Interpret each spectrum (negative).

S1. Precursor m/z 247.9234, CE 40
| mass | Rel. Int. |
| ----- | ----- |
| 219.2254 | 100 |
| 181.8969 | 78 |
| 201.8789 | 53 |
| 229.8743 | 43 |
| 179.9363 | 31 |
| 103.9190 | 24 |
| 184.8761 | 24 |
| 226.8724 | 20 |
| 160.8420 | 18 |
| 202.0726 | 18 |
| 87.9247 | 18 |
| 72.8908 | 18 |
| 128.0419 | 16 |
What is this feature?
Likely inorganic or metal-containing ion. The spectrum may be mixed. Retention time: 2.8 min.

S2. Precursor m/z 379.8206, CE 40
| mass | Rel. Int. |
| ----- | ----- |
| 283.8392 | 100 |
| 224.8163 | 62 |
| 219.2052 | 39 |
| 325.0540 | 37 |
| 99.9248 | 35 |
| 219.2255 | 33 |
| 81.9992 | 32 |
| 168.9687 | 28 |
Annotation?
Likely inorganic or metal-containing ion. This scan alone may not settle the call. Retention time: 2.8 min.

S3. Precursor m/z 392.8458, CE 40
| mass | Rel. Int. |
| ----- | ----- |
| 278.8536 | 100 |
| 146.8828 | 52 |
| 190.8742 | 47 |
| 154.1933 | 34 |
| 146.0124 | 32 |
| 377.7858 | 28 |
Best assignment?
Likely inorganic or metal-containing ion. This scan alone may not settle the call. Retention time: 2.9 min.

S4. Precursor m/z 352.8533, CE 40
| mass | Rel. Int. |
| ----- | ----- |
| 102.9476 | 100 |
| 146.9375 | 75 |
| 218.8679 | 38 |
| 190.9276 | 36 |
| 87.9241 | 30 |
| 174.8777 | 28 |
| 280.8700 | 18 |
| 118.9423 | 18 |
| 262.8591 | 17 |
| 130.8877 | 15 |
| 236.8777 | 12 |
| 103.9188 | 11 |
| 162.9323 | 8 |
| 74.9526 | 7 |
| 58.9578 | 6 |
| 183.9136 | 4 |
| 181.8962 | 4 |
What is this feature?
Likely inorganic or metal-containing ion. Retention time: 2.9 min.

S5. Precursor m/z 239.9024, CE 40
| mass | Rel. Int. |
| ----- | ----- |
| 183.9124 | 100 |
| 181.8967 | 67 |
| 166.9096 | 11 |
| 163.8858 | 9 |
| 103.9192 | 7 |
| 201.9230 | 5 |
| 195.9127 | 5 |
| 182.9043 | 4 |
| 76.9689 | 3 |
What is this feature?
Likely inorganic or metal-containing ion. Retention time: 2.9 min.

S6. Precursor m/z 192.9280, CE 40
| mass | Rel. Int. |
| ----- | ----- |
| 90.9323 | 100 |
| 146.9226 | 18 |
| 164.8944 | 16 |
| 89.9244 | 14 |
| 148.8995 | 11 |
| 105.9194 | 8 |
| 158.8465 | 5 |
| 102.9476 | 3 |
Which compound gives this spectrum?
Likely inorganic or metal-containing ion. Retention time: 2.9 min.

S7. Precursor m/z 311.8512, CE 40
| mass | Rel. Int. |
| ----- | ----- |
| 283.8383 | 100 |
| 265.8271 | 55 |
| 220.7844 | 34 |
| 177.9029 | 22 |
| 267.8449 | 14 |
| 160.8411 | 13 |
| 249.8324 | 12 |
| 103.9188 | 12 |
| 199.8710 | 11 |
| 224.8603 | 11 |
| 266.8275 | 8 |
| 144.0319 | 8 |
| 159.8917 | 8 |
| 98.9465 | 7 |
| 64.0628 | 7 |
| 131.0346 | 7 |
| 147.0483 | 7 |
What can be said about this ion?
Likely inorganic or metal-containing ion. The spectrum may be mixed. Retention time: 2.9 min.

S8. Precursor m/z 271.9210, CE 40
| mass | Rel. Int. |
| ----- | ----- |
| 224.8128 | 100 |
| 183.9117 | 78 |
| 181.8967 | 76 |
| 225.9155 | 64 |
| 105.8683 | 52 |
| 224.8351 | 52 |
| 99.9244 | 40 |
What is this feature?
Likely inorganic or metal-containing ion. Retention time: 2.9 min.

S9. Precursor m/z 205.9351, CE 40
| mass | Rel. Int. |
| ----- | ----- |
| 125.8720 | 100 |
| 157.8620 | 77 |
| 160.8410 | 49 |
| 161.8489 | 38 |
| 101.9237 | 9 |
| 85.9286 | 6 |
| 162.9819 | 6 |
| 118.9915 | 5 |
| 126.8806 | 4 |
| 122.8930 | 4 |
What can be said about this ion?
Likely inorganic or metal-containing ion. The spectrum may be mixed. Retention time: 2.9 min.

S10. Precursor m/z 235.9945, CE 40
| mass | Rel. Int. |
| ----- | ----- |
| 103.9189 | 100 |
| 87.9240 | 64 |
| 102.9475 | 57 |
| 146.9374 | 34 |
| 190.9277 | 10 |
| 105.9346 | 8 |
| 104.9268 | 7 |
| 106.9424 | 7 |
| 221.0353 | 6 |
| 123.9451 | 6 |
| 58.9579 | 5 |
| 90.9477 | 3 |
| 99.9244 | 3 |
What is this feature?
Likely inorganic or metal-containing ion. The spectrum may be mixed. Retention time: 2.9 min.

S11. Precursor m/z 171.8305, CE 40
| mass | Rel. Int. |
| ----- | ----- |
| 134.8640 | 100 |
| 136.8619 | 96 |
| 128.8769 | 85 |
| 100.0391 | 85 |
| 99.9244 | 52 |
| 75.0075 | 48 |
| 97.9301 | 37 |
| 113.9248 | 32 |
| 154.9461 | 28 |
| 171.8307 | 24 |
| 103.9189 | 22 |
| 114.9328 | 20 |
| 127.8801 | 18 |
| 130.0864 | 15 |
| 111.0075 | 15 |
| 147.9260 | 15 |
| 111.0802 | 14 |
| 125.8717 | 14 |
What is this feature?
Likely inorganic or metal-containing ion. The spectrum may be mixed. Retention time: 2.9 min.

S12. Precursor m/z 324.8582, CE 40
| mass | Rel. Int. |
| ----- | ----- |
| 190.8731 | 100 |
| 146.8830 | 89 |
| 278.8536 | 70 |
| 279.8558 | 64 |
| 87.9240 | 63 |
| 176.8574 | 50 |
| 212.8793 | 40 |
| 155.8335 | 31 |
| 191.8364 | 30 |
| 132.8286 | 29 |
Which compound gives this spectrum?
Likely inorganic or metal-containing ion. Retention time: 2.9 min.

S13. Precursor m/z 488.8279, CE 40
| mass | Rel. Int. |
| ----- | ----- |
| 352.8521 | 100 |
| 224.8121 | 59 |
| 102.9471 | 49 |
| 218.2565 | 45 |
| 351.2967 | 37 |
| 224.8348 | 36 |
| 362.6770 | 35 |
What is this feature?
Likely inorganic or metal-containing ion. Retention time: 2.9 min.

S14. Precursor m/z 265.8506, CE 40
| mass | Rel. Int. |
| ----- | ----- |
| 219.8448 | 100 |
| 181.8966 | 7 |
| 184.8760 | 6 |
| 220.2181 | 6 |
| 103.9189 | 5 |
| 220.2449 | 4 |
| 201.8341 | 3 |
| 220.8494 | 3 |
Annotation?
Likely inorganic or metal-containing ion. Retention time: 2.9 min.

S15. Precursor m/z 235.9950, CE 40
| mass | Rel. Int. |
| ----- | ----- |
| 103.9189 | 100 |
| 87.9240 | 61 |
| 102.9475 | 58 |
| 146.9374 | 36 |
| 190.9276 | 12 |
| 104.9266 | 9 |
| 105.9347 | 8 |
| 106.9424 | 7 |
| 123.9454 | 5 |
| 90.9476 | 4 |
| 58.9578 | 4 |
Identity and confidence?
Likely inorganic or metal-containing ion. The spectrum may be mixed. Retention time: 2.9 min.

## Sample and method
Species: Edwardsiella tarda
MS platform: Agilent 6470A
Medium: M9 minimal medium
Time: 5 h
Treatment: exogenous L-arginine
Strain: ATCC 15947
Material: Bacterial cells
Run details: sample source: Wild-type
Project: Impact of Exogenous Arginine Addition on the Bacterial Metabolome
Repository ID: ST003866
